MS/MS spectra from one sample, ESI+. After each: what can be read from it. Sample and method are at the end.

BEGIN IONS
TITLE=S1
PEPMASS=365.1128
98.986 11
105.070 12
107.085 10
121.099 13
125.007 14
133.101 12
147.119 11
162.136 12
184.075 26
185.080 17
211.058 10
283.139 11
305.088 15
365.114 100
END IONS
Unknown. Observed at 594 s.

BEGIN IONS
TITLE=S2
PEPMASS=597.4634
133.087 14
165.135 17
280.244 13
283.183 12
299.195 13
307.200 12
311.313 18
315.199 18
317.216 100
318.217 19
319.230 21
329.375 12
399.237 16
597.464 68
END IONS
Not annotated. Observed at 598 s.

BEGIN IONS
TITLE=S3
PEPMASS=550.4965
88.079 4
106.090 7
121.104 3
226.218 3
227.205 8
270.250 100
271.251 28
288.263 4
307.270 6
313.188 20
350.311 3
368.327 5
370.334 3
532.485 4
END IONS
Candidate ion formulas, none certain: C31H69NO4P+ (52% of fragment height). Observed at 600 s.

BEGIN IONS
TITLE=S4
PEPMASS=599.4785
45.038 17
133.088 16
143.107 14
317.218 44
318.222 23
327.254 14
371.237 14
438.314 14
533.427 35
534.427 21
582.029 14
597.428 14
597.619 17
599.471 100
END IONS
Unknown. Observed at 612 s.

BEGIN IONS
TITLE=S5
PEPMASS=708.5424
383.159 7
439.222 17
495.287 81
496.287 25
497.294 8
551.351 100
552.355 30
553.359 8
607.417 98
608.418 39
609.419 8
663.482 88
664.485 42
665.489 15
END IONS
Losses from the precursor: C2H7N to 663.482. Candidate ion formulas, none certain: C41H74NO8+ (94% of fragment height). Observed at 656 s.

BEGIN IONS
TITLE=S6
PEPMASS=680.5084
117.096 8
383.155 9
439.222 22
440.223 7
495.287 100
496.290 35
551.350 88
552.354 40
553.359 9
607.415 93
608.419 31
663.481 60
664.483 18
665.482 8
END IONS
Losses from the precursor: NH3 to 663.481. Candidate ion formulas, none certain: C39H70NO8+ (87% of fragment height). If C39H70NO8+: peaks explained: 663.481 C39H67O8+, 607.415 C35H59O8+. Observed at 658 s.

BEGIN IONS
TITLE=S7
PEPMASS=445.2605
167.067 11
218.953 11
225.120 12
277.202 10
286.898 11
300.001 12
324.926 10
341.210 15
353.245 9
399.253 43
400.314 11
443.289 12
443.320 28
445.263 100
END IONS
Losses from the precursor: CH2O2 to 399.253. Observed at 711 s.

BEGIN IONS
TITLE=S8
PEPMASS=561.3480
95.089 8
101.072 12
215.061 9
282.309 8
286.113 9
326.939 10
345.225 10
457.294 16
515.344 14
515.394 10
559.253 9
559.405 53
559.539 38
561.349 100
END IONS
Losses from the precursor: CH2O2 to 515.344. Small ions: 101.072 C4H9N2O+. Observed at 716 s.

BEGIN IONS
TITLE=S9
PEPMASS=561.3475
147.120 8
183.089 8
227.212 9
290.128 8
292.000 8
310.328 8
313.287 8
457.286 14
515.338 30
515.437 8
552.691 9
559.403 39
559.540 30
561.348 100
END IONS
Losses from the precursor: CH2O2 to 515.338. Observed at 719 s.

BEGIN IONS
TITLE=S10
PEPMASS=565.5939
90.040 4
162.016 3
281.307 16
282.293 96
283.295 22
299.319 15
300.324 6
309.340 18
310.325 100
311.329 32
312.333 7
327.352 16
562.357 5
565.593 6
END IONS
Candidate ion formulas, none certain: C38H77O2+ (39% of fragment height). Observed at 727 s.

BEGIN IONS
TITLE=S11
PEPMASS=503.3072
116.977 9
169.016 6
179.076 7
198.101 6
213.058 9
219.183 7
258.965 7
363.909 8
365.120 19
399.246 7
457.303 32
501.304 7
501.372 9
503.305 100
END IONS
Losses from the precursor: CH2O2 to 457.303. Observed at 728 s.

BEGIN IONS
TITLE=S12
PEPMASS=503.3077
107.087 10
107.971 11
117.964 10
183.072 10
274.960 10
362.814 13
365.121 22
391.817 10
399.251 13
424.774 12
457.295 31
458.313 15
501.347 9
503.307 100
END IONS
Small ions: 107.087 C8H11+. Observed at 734 s.

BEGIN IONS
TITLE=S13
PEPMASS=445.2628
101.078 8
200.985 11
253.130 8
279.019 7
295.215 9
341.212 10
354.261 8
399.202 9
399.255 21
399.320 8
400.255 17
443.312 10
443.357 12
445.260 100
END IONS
Losses from the precursor: CH2O2 to 399.255. Observed at 777 s.

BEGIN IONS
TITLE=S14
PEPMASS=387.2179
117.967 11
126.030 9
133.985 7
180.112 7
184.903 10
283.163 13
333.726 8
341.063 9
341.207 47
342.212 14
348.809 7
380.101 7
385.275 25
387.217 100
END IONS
Best ion formula, uncertain: C23H31O5+. This scan alone may not settle the call. Observed at 820 s.

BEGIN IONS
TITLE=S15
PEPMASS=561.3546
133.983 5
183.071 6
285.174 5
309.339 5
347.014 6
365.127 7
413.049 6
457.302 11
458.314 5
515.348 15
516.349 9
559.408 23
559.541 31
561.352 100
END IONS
Losses from the precursor: CH2O2 to 515.348. Observed at 823 s.

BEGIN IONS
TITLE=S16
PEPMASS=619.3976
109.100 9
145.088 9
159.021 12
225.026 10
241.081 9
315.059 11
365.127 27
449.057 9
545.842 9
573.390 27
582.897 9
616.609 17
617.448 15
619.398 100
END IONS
Losses from the precursor: CH2O2 to 573.390. Observed at 826 s.

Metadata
Source: Homo sapiens
MS platform: maXis
Material: breast milk
Method: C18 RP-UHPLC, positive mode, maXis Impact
Extract: 80% ethanol
Title: Breast Milk metabolomics - Solvent Screen - take 2
